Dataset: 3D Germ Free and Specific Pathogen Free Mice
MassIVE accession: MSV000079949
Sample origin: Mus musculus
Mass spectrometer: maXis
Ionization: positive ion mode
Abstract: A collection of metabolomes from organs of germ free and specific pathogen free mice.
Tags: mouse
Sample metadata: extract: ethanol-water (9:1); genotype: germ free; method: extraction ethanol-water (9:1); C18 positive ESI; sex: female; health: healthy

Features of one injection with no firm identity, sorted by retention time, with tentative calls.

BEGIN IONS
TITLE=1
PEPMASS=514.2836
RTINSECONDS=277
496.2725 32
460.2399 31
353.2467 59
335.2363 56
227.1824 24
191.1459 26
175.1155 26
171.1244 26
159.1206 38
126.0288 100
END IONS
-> Best ion formula, uncertain: C26H44NO7S+.
Peaks: m/z 159.1206 C9H19S+; m/z 175.1155 C9H19OS+; m/z 191.1459 C10H23OS+; m/z 227.1824 C14H27S+; m/z 335.2363 C24H31O+ (C2H13NO6S lost); m/z 353.2467 C24H33O2+ (C2H11NO5S lost); m/z 496.2725 C26H42NO6S+ (H2O lost)

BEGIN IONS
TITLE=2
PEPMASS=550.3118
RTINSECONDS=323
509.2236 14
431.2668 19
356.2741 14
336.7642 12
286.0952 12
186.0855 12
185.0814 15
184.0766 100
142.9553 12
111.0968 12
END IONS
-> A weak lead: PC 18:1;O2, C26H50NO10P, [M+H-H2O]+. This scan alone may not settle the call.
Peaks: m/z 184.0766 C12H10NO+; m/z 286.0952 C13H19O5P+•

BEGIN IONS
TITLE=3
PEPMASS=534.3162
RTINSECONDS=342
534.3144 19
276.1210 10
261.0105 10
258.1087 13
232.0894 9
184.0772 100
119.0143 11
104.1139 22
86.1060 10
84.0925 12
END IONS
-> Ion formula C26H49NO8P+; adduct and structure open. This scan alone may not settle the call.

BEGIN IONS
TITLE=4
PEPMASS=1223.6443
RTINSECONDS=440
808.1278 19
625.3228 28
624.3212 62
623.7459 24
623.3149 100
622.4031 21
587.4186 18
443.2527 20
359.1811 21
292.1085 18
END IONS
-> Ion formula C54H106NaO24P2+; adduct and structure open. Another ion of the same compound would help confirm this. Some main peaks are unassigned, so the spectrum may be mixed.

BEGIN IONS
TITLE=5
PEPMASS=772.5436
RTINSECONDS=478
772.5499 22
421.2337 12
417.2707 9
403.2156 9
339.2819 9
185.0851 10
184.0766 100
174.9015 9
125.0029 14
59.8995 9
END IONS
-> A weak lead: PC 34:3;O, C42H78NO9P, [M+H]+. This scan alone may not settle the call.
Peaks: m/z 184.0766 C12H10NO+; m/z 421.2337 C20H38O7P+; m/z 772.5499 precursor

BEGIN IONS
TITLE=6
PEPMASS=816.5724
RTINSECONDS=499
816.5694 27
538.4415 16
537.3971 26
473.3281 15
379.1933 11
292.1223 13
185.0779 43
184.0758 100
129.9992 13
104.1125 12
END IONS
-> A weak lead: PC 36:3;O2, C44H82NO10P, [M+H]+.
Peaks: m/z 184.0758 C12H10NO+; m/z 292.1223 C16H21O3P+•; m/z 538.4415 C32H61NO3P+; m/z 816.5694 precursor
